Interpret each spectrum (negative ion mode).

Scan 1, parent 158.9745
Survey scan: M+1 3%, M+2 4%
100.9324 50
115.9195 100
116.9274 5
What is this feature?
Reads as inorganic or metal-containing ion. Eluted at 8.0 min. CE 30.

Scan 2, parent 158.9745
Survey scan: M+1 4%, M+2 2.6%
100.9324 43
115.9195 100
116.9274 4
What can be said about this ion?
Reads as inorganic or metal-containing ion. Eluted at 7.9 min. CE 30.

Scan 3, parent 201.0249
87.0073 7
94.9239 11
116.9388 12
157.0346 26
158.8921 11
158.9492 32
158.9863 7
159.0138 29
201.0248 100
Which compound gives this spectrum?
Reads as inorganic or metal-containing ion. Eluted at 7.9 min. CE 30.

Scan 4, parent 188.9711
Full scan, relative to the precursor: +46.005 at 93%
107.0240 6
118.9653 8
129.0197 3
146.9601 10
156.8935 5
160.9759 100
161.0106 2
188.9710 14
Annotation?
Reads as inorganic or metal-containing ion. Eluted at 8.0 min. CE 30.

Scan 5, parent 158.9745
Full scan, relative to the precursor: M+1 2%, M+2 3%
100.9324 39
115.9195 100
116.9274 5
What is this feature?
Reads as inorganic or metal-containing ion. Eluted at 8.1 min. CE 30.

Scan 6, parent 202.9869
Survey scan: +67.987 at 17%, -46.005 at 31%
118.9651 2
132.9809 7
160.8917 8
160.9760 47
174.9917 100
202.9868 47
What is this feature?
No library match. Tentative formulas, best first: C6H4ClN2O4- (score 0.41, explains 70%). Precursor loses CO to 174.9917, C2H2O to 160.9760. Eluted at 7.9 min. CE 30.

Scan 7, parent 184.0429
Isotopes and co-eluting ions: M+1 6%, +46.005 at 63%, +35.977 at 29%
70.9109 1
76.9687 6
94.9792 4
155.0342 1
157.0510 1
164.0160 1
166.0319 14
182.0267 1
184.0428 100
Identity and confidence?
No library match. Formula: undetermined. Precursor loses H2O to 166.0319. Eluted at 7.9 min. CE 30.

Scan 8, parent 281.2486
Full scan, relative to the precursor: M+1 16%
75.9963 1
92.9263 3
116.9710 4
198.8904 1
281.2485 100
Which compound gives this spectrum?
Reads as inorganic or metal-containing ion. Eluted at 8.0 min. CE 30.

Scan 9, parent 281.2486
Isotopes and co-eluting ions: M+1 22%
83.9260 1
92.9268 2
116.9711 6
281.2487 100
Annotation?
Reads as inorganic or metal-containing ion. A better scan would help confirm this. Eluted at 8.0 min. CE 30.

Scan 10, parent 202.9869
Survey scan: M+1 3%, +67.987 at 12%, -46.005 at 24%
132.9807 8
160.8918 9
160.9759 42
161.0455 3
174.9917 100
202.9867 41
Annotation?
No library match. Tentative formulas, best first: C5H4N2O5P- (score 0.39, explains 53%). Precursor loses CO to 174.9917, C2H2O to 160.9759. Eluted at 8.0 min. CE 30.

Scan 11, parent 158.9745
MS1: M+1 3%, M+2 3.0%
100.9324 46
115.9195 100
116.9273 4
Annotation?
Reads as inorganic or metal-containing ion. Eluted at 8.0 min. CE 30.

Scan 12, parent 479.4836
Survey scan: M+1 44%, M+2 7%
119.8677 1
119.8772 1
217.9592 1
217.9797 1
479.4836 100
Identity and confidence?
Best ion formula, uncertain: C32H63O2-. Eluted at 7.9 min. CE 30.

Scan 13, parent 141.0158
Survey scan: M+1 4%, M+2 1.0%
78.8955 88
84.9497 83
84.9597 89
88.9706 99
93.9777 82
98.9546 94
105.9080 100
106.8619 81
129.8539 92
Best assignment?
Reads as inorganic or metal-containing ion. Eluted at 8.1 min. CE 30.

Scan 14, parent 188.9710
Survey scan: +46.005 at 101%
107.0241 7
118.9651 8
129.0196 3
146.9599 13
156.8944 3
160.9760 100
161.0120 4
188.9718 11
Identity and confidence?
Reads as inorganic or metal-containing ion. Eluted at 8.0 min. CE 30.

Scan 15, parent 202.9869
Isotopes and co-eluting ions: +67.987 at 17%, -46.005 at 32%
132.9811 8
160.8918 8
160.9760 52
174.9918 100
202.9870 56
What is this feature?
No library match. Tentative formulas, best first: C6H4ClN2O4- (score 0.24, explains 70%). Precursor loses CO to 174.9918, C2H2O to 160.9760. Eluted at 8.0 min. CE 30.

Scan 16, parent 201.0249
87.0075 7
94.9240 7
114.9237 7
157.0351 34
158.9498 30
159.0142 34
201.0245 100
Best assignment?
Reads as inorganic or metal-containing ion. A better scan would help confirm this. Eluted at 8.0 min. CE 30.

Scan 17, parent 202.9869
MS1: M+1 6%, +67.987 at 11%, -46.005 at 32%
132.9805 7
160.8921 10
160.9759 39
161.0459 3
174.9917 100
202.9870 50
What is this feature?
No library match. Tentative formulas, best first: C5H4N2O5P- (score 0.67, explains 73%). Under C5H4N2O5P-: assigned ions: 174.9917 C4H4N2O4P-, 160.9759 C3H2N2O4P-, 132.9805 C2H2N2O3P-. Precursor loses CO to 174.9917, C2H2O to 160.9759. Eluted at 8.1 min. CE 30.

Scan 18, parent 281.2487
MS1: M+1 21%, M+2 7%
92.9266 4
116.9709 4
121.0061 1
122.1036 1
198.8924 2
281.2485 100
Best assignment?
Best ion formula, uncertain: C18H33O2-. Eluted at 7.9 min. CE 30.

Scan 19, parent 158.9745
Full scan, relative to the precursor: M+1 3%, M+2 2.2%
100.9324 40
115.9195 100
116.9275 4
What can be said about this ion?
Reads as inorganic or metal-containing ion. Eluted at 7.9 min. CE 30.

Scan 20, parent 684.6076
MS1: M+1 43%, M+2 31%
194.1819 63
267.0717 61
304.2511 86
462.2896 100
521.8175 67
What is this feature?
The ion is C42H83ClNO3-. This ion alone may not settle the call. Some main peaks are unassigned, so the spectrum may be mixed. Eluted at 8.1 min. CE 30.

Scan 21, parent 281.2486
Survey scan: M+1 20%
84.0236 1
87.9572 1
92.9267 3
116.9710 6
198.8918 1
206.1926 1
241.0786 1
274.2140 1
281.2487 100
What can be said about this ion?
Reads as inorganic or metal-containing ion. Eluted at 7.9 min. CE 30.

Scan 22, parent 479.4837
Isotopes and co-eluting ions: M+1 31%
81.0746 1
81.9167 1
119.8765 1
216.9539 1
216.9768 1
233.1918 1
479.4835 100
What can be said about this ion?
Best ion formula, uncertain: C32H63O2-. Eluted at 8.0 min. CE 30.

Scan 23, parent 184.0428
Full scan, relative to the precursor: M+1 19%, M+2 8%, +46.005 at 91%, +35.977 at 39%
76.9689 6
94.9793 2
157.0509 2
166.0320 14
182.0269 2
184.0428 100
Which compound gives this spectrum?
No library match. Formula: undetermined. Precursor loses H2O to 166.0320. Eluted at 8.0 min. CE 30.

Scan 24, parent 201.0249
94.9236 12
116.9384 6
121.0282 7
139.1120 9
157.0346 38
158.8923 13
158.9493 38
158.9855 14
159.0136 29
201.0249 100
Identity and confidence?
Reads as inorganic or metal-containing ion. Eluted at 8.0 min. CE 30.

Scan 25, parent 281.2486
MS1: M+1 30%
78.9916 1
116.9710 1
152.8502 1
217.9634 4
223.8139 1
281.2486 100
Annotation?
Reads as inorganic or metal-containing ion. A better scan would help confirm this. Eluted at 8.1 min. CE 30.

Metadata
Source: Homo sapiens
MS platform: Thermo Q Exactive HF hybrid Orbitrap
Genotype: wild type
Material: iPSC-derived cardiomyocytes
Mass range: lowmz
Treatment: fatty acid supplementation
Method: reversed phase C18, negative mode
Time: 12 days
Dataset: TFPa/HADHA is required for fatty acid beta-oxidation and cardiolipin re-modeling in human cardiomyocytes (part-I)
